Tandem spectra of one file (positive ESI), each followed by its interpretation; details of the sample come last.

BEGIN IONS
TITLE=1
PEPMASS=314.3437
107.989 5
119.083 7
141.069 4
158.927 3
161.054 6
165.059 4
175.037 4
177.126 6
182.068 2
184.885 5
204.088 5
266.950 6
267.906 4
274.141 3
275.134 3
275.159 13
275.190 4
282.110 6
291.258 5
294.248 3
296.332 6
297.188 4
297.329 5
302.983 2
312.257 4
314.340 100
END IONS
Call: Ion formula probably C20H44NO+. This scan alone may not settle the call. Eluted at 10.2 min.

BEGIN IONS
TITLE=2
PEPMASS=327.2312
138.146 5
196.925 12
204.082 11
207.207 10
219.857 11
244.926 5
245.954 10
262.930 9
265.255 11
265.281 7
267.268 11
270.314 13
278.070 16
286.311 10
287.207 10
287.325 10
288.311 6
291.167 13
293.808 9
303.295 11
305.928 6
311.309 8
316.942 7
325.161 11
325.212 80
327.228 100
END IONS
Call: Ion formula probably C20H32NaO2+. This ion alone may not settle the call. Eluted at 10.2 min.

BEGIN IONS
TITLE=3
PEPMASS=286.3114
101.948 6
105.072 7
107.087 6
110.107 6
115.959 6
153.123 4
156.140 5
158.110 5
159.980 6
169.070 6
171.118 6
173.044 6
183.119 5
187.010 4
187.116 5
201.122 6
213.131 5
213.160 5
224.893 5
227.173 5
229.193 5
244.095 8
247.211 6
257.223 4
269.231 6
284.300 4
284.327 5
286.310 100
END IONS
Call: Ion formula probably C18H40NO+. This scan alone may not settle the call. Eluted at 10.2 min.

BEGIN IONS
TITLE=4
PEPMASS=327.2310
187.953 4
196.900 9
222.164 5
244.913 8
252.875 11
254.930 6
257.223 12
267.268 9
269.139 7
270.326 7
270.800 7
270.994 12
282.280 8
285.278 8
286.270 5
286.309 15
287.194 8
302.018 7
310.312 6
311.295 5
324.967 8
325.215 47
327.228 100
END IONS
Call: Ion formula probably C20H32NaO2+. This ion alone may not settle the call. Eluted at 10.3 min.

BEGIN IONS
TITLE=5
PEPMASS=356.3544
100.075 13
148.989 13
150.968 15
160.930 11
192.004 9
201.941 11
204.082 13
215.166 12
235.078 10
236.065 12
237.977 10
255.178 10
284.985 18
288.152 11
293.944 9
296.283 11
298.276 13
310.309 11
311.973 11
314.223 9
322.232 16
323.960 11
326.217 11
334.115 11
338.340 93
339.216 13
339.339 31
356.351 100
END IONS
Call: Composition C22H46NO2+; not identified further. Eluted at 10.3 min.

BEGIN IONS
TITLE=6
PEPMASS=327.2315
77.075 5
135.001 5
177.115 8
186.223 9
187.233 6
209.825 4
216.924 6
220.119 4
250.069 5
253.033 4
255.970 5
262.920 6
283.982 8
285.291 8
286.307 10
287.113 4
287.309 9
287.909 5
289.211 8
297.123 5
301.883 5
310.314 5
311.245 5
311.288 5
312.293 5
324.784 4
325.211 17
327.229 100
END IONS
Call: Ion formula probably C20H32NaO2+. This ion alone may not settle the call. Eluted at 10.5 min.

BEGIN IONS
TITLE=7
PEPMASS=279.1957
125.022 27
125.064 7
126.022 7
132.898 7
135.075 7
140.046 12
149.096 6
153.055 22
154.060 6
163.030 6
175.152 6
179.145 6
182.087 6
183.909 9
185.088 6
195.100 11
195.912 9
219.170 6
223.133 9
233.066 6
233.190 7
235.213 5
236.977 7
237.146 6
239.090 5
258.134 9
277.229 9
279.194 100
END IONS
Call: Ion formula probably C17H27O3+. Eluted at 10.6 min.

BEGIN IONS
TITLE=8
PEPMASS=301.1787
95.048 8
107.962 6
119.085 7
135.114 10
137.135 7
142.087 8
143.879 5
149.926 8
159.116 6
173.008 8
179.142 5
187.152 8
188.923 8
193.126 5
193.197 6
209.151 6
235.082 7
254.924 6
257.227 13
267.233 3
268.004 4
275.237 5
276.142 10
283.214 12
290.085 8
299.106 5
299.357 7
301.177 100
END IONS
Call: Ion formula probably C17H26NaO3+. This ion alone may not settle the call. Eluted at 10.6 min.

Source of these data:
Source given for the study: mixed oral bacterial isolates
Acquired on: maXis
Preparation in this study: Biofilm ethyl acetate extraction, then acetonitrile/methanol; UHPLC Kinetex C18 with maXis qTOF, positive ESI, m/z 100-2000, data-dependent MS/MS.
Sample metadata: material: biofilm extract
Dataset: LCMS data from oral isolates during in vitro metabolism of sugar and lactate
Tags: oral bacteria
